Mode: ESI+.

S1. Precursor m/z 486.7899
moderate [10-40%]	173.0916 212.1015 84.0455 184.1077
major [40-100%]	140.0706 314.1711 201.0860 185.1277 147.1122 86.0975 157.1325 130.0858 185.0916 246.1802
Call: By mass alone: 173.0916 C7H13N2O3+, 147.1122 C6H15N2O2+, 140.0706 C7H10NO2+, 130.0858 C6H12NO2+. RT = 202 s

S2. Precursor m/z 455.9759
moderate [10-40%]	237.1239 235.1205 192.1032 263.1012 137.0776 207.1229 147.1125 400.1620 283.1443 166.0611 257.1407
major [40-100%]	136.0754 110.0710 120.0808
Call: By mass alone: 147.1125 C6H15N2O2+, 136.0754 C8H10NO+, 120.0808 C8H10N+, 110.0710 C5H8N3+. RT = 202 s

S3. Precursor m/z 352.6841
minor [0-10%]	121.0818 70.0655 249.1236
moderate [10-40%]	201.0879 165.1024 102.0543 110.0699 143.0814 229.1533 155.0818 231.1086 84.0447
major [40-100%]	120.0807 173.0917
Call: By mass alone: 143.0814 C6H11N2O2+, 120.0807 C8H10N+, 102.0543 C4H8NO2+, 84.0447 C4H6NO+, 70.0655 C4H8N+. RT = 206 s

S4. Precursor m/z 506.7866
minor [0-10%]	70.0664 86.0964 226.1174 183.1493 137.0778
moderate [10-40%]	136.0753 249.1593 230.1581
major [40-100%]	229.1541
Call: By mass alone: 136.0753 C8H10NO+, 86.0964 C5H12N+. RT = 206 s

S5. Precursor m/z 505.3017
minor [0-10%]	70.0665 86.0964 [C5H12N+] 226.1184 [C10H16N3O3+] 137.0782 183.1505
moderate [10-40%]	136.0755 [C8H10NO+] 230.1569 249.1591 [C14H21N2O2+]
major [40-100%]	229.1542 [C11H21N2O3+]
Call: [M+H]+ of C26H40N4O6; a weak lead is CCC(C)C(NC(=O)C1CCCN1C(=O)C(NC(=O)C(N)Cc1ccc(O)cc1)C(C)CC)C(=O)O or something close to it. RT = 206 s

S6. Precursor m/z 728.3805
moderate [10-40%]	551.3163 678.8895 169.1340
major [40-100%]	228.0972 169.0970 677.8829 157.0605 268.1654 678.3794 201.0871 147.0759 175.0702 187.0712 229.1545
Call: By mass alone: 169.1340 C9H17N2O+, 169.0970 C8H13N2O2+, 157.0605 C6H9N2O3+, 147.0759 C5H11N2O3+. RT = 207 s

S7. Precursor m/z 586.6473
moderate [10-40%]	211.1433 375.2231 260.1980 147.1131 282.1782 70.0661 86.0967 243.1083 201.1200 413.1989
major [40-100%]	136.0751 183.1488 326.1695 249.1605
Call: By mass alone: 86.0967 C5H12N+. RT = 207 s

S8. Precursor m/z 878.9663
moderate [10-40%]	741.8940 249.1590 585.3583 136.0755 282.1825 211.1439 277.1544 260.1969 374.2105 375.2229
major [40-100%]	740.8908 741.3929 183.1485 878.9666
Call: By mass alone: 136.0755 C8H10NO+. RT = 208 s

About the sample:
Species: Mus musculus
Instrument: impact
Run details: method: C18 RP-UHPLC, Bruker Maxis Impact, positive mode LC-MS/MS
Keywords: GNPS, Metabolomics, mus musculus
